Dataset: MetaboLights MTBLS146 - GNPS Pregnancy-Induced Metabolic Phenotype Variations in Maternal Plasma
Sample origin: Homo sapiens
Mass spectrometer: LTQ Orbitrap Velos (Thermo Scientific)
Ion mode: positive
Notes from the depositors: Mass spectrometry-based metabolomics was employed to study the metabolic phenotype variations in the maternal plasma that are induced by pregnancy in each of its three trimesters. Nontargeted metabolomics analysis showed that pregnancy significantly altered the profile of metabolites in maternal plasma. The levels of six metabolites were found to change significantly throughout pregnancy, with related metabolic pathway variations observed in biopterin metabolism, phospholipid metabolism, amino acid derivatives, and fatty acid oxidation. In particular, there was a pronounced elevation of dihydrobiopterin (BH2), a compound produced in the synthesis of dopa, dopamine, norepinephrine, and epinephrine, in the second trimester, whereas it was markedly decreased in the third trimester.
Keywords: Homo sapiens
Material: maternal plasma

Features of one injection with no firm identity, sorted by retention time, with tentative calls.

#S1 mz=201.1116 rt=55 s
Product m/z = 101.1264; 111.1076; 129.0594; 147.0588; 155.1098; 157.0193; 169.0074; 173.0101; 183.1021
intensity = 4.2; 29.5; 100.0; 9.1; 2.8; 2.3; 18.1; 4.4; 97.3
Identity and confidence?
Ion formula probably C10H17O4+. A better scan would help confirm this. Much of the strong signal is not assigned to this ion.

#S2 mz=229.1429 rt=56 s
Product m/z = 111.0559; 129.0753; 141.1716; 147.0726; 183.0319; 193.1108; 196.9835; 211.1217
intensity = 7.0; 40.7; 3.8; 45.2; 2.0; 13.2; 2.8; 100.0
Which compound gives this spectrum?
Ion formula probably C12H21O4+. A better scan would help confirm this. Much of the strong signal is not assigned to this ion.

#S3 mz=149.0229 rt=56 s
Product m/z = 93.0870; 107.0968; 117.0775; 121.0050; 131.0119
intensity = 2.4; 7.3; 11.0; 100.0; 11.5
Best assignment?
Ion formula probably C8H5O3+. A better scan would help confirm this. Much of the strong signal is not assigned to this ion.

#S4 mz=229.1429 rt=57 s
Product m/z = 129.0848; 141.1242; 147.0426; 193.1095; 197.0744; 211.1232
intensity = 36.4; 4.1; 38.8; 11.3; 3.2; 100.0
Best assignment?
Ion formula probably C12H21O4+. A better scan would help confirm this. Much of the strong signal is not assigned to this ion.

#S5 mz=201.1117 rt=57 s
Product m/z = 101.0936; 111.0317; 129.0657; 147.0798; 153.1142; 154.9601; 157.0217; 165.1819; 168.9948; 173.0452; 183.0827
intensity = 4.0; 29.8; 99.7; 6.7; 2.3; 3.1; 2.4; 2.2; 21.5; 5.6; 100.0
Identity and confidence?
Ion formula probably C10H17O4+. A better scan would help confirm this. Much of the strong signal is not assigned to this ion.

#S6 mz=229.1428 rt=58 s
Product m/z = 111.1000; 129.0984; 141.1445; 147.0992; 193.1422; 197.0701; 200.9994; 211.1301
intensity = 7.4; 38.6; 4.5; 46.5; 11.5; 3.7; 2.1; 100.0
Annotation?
Ion formula probably C12H21O4+. A better scan would help confirm this.

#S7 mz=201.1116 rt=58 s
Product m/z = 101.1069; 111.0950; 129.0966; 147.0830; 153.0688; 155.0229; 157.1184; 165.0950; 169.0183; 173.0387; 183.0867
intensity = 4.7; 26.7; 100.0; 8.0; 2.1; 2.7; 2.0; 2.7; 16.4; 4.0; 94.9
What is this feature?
Ion formula probably C10H17O4+. A better scan would help confirm this. Much of the strong signal is not assigned to this ion.

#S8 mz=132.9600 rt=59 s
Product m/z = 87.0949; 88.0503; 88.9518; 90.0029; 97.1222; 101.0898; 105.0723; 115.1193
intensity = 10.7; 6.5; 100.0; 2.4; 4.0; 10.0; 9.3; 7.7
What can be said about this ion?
Likely inorganic or metal-containing ion. A better scan would help confirm this. Confidence 0.78.
